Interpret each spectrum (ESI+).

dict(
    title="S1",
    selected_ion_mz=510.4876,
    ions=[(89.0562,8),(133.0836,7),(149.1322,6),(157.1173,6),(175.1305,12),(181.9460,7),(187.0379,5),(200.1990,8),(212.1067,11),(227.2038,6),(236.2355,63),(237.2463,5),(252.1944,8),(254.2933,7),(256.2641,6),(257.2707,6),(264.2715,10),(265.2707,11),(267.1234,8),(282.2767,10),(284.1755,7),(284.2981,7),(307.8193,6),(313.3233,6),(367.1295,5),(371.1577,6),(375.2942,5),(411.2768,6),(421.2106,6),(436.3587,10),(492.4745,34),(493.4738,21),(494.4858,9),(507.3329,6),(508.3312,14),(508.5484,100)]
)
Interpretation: Ion formula C32H64NO3+; adduct and structure open. Much of the strong signal is not assigned to this ion. Observed at 559 s.

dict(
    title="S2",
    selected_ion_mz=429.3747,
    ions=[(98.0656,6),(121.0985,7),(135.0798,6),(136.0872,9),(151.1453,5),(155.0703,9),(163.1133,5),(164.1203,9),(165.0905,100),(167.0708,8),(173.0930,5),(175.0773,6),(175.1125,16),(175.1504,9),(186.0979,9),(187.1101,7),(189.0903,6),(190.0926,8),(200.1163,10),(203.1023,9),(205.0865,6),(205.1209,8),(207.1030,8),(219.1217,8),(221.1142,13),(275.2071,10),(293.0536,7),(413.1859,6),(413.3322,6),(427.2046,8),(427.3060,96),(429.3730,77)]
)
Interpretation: Ion formula C29H49O2+; adduct and structure open. A better scan would help confirm this. Observed at 558 s.

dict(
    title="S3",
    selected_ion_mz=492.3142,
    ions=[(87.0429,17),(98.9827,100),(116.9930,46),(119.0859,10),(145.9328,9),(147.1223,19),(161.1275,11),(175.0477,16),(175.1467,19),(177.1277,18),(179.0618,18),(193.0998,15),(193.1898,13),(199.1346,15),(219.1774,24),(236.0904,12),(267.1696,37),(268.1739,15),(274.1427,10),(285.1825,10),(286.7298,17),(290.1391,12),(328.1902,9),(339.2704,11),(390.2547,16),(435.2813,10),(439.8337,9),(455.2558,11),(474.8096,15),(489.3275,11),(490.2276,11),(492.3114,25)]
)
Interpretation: Fragments with one fitting formula: 119.0859 C9H11+, 87.0429 C4H7O2+. Formula: undetermined. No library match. Observed at 564 s.

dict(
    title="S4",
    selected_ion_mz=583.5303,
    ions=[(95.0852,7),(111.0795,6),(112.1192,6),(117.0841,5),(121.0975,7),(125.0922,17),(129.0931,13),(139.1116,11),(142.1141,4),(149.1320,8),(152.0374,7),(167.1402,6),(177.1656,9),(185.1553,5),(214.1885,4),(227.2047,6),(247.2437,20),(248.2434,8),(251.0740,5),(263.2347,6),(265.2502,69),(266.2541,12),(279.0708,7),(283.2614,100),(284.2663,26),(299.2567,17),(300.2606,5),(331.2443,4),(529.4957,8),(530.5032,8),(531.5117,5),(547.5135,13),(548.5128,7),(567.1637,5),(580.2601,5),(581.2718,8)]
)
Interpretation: Ion formula C36H71O5+; adduct and structure open. A better scan would help confirm this. Observed at 573 s.

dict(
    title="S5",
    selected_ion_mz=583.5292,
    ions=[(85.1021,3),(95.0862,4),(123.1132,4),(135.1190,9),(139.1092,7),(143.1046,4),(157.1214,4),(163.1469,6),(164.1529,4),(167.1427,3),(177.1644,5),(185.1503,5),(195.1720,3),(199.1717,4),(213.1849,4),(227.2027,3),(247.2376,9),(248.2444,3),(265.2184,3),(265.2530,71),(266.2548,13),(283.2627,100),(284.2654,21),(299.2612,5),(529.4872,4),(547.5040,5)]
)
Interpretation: Ion formula C36H71O5+; adduct and structure open. A better scan would help confirm this. Observed at 574 s.
Annotated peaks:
m/z 547.5040 C36H67O3+ (2 H2O lost)
m/z 283.2627 C18H35O2+
m/z 265.2530 C18H33O+
m/z 177.1644 C13H21+
m/z 163.1469 C12H19+
m/z 95.0862 C7H11+
Ranked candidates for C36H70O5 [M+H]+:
12-(7-hydroxyoctadecanoyloxy)octadecanoic acid, CCCCCCCCCCCC(O)CCCCCC(=O)OC(CCCCCC)CCCCCCCCCCC(=O)O (13%)
12-(12-hydroxyoctadecanoyloxy)octadecanoic acid, CCCCCCC(O)CCCCCCCCCCC(=O)OC(CCCCCC)CCCCCCCCCCC(=O)O (12%)
4-(12-hydroxyoctadecanoyloxy)octadecanoic acid, CCCCCCCCCCCCCCC(CCC(=O)O)OC(=O)CCCCCCCCCCC(O)CCCCCC (3%)
something else (72%)

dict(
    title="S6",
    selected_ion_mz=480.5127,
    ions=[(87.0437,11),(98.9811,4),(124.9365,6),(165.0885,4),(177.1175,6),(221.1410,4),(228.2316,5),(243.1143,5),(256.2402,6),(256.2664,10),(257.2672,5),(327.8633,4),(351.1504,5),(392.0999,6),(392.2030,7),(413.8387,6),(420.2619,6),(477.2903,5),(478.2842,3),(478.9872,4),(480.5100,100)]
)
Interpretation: Best ion formula, uncertain: C32H66NO+. A better scan would help confirm this. Observed at 567 s.

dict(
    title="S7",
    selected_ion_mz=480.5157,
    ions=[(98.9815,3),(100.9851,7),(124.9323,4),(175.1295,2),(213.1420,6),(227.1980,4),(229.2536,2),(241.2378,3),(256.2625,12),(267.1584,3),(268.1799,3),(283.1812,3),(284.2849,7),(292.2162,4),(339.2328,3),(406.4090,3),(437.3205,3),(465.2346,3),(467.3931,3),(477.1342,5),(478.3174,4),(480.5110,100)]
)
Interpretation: Best ion formula, uncertain: C32H66NO+. A better scan would help confirm this. Observed at 567 s.

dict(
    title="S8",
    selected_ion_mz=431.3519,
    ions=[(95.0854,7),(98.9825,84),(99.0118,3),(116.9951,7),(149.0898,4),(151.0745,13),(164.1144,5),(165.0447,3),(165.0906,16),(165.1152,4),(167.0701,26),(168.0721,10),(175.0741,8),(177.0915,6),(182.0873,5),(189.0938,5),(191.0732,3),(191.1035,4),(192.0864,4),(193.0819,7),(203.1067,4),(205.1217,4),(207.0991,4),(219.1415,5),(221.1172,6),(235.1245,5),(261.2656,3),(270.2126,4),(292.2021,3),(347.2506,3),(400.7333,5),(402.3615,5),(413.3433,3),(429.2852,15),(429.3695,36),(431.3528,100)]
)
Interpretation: Best ion formula, uncertain: C28H47O3+. A better scan would help confirm this. Observed at 554 s.

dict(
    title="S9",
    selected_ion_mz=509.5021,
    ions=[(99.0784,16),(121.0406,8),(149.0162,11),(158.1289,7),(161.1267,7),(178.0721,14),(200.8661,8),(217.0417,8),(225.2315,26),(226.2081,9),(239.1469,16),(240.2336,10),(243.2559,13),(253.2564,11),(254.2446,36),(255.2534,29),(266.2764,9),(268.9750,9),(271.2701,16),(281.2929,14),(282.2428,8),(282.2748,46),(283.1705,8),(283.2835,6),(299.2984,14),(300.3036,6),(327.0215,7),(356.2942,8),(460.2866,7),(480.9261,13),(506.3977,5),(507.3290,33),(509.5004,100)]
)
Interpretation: Best ion formula, uncertain: C32H65N2O2+. A better scan would help confirm this. Observed at 580 s.

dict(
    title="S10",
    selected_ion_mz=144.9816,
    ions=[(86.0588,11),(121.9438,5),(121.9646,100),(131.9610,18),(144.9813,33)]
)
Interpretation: C2H7ClO3P+; most likely C2H6ClO3P as [M+H]+. No structure assigned. Much of the strong signal is not assigned to this ion. Observed at 579 s.

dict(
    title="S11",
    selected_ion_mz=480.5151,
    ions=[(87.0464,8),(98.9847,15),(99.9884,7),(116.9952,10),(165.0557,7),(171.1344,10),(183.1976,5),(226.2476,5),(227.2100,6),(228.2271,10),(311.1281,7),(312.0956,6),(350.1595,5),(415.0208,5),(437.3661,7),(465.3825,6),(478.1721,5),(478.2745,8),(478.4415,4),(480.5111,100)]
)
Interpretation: Best ion formula, uncertain: C32H66NO+. A better scan would help confirm this. Observed at 566 s.

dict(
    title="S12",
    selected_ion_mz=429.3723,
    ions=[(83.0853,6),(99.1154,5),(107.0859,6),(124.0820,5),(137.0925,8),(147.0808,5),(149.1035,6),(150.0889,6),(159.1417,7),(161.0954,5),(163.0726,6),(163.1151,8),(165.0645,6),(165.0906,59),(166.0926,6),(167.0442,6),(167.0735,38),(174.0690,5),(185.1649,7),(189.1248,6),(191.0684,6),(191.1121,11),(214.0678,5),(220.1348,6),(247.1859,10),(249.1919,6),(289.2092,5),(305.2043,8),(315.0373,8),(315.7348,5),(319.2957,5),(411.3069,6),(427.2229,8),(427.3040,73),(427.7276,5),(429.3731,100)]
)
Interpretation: Best ion formula, uncertain: C29H49O2+. Observed at 556 s.

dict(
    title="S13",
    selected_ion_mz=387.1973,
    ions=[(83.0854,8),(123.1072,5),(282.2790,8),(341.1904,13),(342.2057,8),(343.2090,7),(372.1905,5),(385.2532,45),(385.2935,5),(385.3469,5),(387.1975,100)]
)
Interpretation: Losses from the precursor: CH2O2 to 341.1904. Fragments with one fitting formula: 83.0854 C6H11+. Formula: undetermined. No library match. Observed at 564 s.

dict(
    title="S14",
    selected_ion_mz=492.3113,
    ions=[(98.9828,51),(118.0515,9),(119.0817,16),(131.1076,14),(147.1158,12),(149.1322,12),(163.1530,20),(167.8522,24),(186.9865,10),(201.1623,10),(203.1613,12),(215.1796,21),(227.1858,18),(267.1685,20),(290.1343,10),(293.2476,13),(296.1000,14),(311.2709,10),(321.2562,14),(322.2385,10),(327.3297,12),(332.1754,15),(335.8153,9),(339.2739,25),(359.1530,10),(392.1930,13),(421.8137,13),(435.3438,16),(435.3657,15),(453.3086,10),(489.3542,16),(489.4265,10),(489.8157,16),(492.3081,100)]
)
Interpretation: Fragments with one fitting formula: 149.1322 C11H17+, 147.1158 C11H15+. Formula: undetermined. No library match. Observed at 566 s.

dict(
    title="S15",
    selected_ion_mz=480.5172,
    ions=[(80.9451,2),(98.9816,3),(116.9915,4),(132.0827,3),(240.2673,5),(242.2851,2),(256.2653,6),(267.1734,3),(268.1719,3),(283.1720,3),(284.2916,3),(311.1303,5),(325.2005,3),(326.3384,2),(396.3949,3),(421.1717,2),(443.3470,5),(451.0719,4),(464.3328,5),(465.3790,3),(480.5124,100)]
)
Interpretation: Best ion formula, uncertain: C32H66NO+. A better scan would help confirm this. Observed at 572 s.

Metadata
Sample origin: Homo sapiens
MS platform: maXis impact HD
Preparation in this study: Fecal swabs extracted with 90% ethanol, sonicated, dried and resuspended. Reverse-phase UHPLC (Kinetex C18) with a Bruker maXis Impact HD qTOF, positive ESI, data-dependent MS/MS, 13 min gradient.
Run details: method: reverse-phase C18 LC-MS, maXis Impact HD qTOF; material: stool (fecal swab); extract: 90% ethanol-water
Project: American Gut Phase 1 - Metabolomics
